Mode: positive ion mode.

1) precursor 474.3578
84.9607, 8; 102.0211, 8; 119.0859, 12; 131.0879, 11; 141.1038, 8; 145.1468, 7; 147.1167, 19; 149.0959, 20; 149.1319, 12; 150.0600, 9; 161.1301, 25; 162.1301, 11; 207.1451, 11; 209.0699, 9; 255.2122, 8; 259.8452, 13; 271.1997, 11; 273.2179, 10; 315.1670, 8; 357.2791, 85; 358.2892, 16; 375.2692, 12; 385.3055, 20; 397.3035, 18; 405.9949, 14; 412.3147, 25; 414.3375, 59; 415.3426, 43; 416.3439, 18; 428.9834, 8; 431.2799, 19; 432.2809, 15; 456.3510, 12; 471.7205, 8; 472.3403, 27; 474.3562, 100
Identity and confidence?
Composition C29H48NO4+; not identified further. RT = 4.4 min

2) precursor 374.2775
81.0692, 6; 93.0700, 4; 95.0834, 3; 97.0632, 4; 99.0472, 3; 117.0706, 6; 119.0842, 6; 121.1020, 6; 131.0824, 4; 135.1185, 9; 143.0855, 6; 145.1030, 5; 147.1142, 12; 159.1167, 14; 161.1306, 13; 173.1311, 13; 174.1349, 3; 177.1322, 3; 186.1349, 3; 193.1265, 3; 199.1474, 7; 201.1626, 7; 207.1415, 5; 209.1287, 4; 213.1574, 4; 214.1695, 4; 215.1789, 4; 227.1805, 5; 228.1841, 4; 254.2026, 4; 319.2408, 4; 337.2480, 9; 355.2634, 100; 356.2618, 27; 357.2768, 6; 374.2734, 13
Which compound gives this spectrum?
By mass alone: 159.1167 C12H15+, 143.0855 C11H11+, 117.0706 C9H9+. RT = 4.4 min

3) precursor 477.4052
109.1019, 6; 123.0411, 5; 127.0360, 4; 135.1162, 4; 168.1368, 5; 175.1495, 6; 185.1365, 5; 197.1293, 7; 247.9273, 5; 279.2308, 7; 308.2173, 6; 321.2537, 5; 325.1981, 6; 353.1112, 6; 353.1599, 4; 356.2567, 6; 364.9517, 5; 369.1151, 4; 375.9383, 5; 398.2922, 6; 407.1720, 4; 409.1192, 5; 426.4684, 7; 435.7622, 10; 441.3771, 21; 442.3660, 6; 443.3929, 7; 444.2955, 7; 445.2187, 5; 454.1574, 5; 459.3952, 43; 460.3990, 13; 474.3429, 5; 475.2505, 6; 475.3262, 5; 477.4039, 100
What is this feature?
Ion C29H53N2O3+, likely [M+H]+ of C29H52N2O3; structure open. RT = 4.3 min

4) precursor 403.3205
93.0724, 7; 107.0838, 5; 119.0873, 5; 123.0422, 5; 129.0921, 7 (C7H13O2+); 133.1024, 5; 135.1154, 4; 143.0861, 6 (C11H11+); 145.1004, 7 (C11H13+); 147.1149, 6; 149.1317, 4 (C11H17+); 159.1171, 9 (C12H15+); 171.1170, 6 (C13H15+); 173.1330, 5 (C13H17+); 189.1624, 8; 199.1482, 11 (C15H19+); 211.1446, 5; 213.1623, 11; 215.1796, 6 (C16H23+); 216.1841, 4; 227.1790, 10 (C17H23+); 231.1781, 4; 239.1803, 13; 241.1872, 4; 251.1780, 4; 253.1879, 6; 254.2051, 4; 255.2130, 7; 281.2307, 7; 323.2768, 6; 349.2919, 15; 367.3020, 9; 368.3062, 11 (C26H40O+•); 385.3094, 100 (C26H41O2+ (loss of H2O)); 386.3164, 33; 403.3172, 44 (C26H43O3+ (precursor))
Annotation?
Ion C26H43O3+, likely [M+H]+ of C26H42O3; structure open. A better scan would help confirm this. (p = 0.72). RT = 4.4 min

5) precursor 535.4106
86.0972, 5 (C5H12N+); 107.0817, 3 (C3H11N2O2+); 119.0860, 3 (C9H11+); 128.1076, 12 (C7H14NO+); 133.0998, 6; 145.1329, 39 (C7H17N2O+); 146.1392, 3; 199.1501, 3; 213.1619, 5; 227.1438, 5 (C16H19O+); 227.1726, 9; 228.1771, 4; 229.1583, 4 (C16H21O+); 231.1720, 4; 255.1716, 4; 295.2488, 3; 319.2406, 3; 337.2492, 14 (C19H33N2O3+); 355.2791, 3; 381.3139, 6; 399.3233, 16 (C22H43N2O4+); 400.3192, 3; 417.3364, 5 (C27H45O3+); 479.2748, 9; 480.2841, 4; 481.3810, 59 (C31H49N2O2+ (loss of 3 H2O)); 482.3299, 5; 482.3879, 20 (C31H50N2O2+•); 497.2993, 10; 498.2989, 7; 499.3900, 30 (C31H51N2O3+ (loss of 2 H2O)); 500.3890, 16; 517.3963, 19; 518.4005, 13; 519.4011, 3; 535.4095, 100 (C31H55N2O5+ (precursor))
What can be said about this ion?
Ion C31H55N2O5+, likely [M+H]+ of C31H54N2O5; structure open. Class: Steroids and steroid derivatives. (p = 0.80). RT = 4.3 min

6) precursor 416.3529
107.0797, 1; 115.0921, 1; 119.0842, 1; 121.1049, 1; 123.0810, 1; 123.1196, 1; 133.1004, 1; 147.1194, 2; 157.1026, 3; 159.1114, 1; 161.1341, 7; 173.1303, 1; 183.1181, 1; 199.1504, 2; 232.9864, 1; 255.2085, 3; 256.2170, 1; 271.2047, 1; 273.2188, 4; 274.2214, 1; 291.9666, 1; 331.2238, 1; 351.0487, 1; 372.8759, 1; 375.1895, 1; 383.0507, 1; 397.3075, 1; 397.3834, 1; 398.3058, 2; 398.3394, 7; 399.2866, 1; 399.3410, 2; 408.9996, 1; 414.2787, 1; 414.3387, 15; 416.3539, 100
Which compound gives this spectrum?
Composition C27H46NO2+; not identified further. RT = 4.4 min

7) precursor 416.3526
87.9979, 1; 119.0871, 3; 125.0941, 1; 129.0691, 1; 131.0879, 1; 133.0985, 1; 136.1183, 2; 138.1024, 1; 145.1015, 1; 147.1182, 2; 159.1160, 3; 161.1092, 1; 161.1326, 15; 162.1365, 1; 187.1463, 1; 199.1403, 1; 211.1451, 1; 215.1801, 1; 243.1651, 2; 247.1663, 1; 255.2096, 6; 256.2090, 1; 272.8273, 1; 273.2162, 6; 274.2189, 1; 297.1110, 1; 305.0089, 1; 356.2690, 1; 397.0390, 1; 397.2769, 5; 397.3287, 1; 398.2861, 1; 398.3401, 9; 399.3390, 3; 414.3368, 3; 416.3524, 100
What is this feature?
Composition C27H46NO2+; not identified further. RT = 4.4 min

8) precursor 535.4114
86.0640, 6; 128.1063, 10 (C7H14NO+); 145.1333, 22 (C7H17N2O+); 157.0994, 5; 187.1442, 11 (C9H19N2O2+); 198.9051, 5; 206.0983, 5; 211.1529, 10; 213.1648, 13 (C16H21+); 227.1439, 12 (C16H19O+); 236.8701, 5; 293.2024, 5 (C20H25N2+); 319.2485, 7 (C17H35O5+); 321.2563, 5; 337.2552, 14; 338.2545, 8; 375.1605, 5; 399.3323, 13; 417.3302, 9; 439.3157, 7 (C24H43N2O5+ (loss of C7H12)); 447.2411, 6; 450.1386, 6; 455.1228, 6; 463.1488, 6; 479.2731, 6; 481.3063, 8; 481.3779, 69 (C31H49N2O2+ (loss of 3 H2O)); 482.3854, 31 (C28H52NO5+ (loss of C3H3N)); 483.2572, 13; 499.3863, 48; 500.3995, 24 (C31H52N2O3+•); 517.3944, 33; 518.4181, 14; 522.9304, 5; 533.3427, 8; 535.4121, 100 (C31H55N2O5+ (precursor))
Annotation?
Ion C31H55N2O5+, likely [M+H]+ of C31H54N2O5; structure open. Class: Steroids and steroid derivatives. (p = 0.74). RT = 4.3 min.
Structure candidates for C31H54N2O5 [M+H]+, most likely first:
  CC(=O)NCCCCCNC(=O)CCC(C)C1CCC2C3C(O)C(O)C4CC(O)CCC4(C)C3CCC12C (in silico) (11%)
  CC(CCC(=O)NCCCN1CCOCC1)C1CCC2C3C(O)CC4CC(O)CCC4(C)C3CC(O)C12C (5%)
  something else (84%)

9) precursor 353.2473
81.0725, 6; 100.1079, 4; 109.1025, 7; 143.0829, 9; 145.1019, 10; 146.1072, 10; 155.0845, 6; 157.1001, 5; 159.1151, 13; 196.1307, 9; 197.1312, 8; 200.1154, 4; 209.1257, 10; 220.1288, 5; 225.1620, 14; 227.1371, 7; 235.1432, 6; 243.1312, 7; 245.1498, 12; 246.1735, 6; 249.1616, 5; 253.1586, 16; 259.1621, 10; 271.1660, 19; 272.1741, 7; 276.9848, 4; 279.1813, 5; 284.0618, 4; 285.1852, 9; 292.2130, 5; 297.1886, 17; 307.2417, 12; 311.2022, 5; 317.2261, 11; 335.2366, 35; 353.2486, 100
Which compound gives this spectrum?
Composition C24H33O2+; not identified further. May be an in-source fragment. RT = 4.2 min

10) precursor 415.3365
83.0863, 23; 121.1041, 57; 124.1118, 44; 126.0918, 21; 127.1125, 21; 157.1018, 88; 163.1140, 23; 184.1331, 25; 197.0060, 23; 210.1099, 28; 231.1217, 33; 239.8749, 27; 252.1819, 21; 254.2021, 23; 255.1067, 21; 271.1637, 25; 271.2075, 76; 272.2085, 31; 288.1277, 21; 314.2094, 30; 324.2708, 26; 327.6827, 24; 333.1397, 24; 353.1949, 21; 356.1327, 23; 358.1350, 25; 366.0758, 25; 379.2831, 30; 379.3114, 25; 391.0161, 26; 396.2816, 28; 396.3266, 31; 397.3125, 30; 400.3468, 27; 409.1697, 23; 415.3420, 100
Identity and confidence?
By mass alone: 157.1018 C12H13+, 126.0918 C7H12NO+, 124.1118 C8H14N+. RT = 4.3 min

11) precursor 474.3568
121.1002, 7; 131.0851, 7 (C10H11+); 140.1077, 7 (C8H14NO+); 145.1026, 12; 147.0900, 6; 147.1225, 7; 149.0934, 18; 149.1357, 6; 159.1138, 6; 161.1316, 15 (C12H17+); 162.1344, 11; 175.1460, 13; 211.1217, 6; 221.1617, 7; 255.2100, 24 (C19H27+); 256.2137, 7; 261.1963, 7; 273.2180, 49; 274.2197, 14; 275.1816, 8; 322.8654, 6; 357.2799, 75 (C24H37O2+); 358.2810, 15; 385.2666, 8; 385.3099, 26 (C26H41O2+ (loss of C3H7NO2)); 387.3239, 7; 398.3139, 6; 412.3214, 10 (C27H42NO2+ (loss of C2H6O2)); 414.3366, 91 (C27H44NO2+ (loss of C2H4O2)); 415.3361, 35; 416.3460, 7; 420.1682, 7; 432.1787, 8; 456.3516, 7; 463.9174, 10; 474.3581, 100 (C29H48NO4+ (precursor))
What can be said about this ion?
Best ion formula, uncertain: C29H48NO4+. Class: Steroids and steroid derivatives. (p = 0.80). RT = 4.4 min

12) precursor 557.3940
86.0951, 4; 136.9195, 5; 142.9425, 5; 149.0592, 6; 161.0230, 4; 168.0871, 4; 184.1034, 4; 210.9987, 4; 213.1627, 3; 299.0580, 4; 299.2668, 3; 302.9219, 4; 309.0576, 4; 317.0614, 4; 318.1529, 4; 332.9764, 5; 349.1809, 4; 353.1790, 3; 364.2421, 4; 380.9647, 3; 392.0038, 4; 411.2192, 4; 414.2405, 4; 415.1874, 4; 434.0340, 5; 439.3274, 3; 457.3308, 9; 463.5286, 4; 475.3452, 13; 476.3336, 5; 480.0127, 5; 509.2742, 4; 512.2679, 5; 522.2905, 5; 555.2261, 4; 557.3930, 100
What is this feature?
Composition C31H54N2NaO5+; not identified further. Another ion of the same compound would help confirm this. RT = 4.3 min

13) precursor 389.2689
123.0805, 4; 155.0824, 5; 157.1016, 10 (C12H13+); 158.1033, 5; 159.1196, 5; 169.0990, 9; 171.1134, 8; 183.1150, 7; 184.1249, 8; 185.1335, 10 (C14H17+); 195.1361, 6; 197.1333, 6 (C15H17+); 198.1346, 4; 209.1337, 6; 225.1633, 5 (C17H21+); 227.1407, 6; 243.1340, 6; 245.1538, 13 (C16H21O2+); 253.1587, 6; 253.1945, 4; 259.1673, 5; 271.1658, 11; 272.1706, 5; 285.1838, 6; 297.1863, 4; 307.2447, 9; 318.2277, 5; 335.2373, 38 (C24H31O+ (loss of 3 H2O)); 336.2384, 8; 353.2472, 100 (C24H33O2+ (loss of 2 H2O)); 354.2509, 30; 355.2545, 4; 371.2587, 58 (C24H35O3+ (loss of H2O)); 372.2604, 17; 373.2839, 5; 389.2692, 75 (C24H37O4+ (precursor))
Best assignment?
Composition C24H37O4+; not identified further. Class: Steroids and steroid derivatives. A better scan would help confirm this. (p = 0.96). RT = 4.2 min.
Structure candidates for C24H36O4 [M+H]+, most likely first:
  3,12-Diketocholanic acid, CC(CCC(=O)O)C1CCC2C3CCC4CC(=O)CCC4(C)C3CC(=O)C12C (10%)
  something else (90%)

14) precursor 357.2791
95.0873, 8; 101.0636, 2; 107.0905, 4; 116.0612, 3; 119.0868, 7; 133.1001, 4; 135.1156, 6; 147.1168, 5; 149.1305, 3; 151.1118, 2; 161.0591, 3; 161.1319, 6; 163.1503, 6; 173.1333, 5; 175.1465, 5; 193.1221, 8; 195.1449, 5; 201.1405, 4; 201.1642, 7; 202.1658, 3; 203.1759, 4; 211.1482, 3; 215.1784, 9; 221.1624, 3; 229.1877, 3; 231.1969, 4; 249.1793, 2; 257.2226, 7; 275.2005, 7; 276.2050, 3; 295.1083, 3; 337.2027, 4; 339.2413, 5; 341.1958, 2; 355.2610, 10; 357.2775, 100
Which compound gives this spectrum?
Best ion formula, uncertain: C24H37O2+. RT = 4.4 min

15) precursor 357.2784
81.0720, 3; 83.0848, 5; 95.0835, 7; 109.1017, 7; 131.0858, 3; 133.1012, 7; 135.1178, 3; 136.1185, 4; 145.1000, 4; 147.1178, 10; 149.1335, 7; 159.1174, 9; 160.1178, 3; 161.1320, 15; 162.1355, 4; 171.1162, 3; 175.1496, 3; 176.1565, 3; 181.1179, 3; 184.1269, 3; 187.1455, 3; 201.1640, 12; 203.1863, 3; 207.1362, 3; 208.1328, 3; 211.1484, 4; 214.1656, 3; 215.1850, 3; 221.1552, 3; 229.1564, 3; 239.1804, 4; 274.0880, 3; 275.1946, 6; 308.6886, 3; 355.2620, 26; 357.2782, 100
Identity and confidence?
Composition C24H37O2+; not identified further. RT = 4.4 min

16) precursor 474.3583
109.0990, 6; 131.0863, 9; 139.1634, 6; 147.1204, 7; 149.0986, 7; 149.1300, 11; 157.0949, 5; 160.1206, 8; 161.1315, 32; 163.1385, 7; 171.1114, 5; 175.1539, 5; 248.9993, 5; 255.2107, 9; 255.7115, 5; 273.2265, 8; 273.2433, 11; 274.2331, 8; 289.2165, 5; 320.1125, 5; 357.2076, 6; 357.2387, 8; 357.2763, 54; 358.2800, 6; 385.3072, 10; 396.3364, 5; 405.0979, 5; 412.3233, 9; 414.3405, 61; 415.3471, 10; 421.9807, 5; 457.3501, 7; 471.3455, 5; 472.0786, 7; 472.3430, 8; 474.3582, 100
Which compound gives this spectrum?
Best ion formula, uncertain: C29H48NO4+. RT = 4.4 min

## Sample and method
Sample origin: Homo sapiens
Mass spectrometer: impact
Clinical group: healthy
Method: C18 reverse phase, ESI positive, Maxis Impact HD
Material: feces
Extract: ethanol-water (9:1)
Time: day 24
Study: Malawi Legume Study
Keywords: Stool, metabolomics
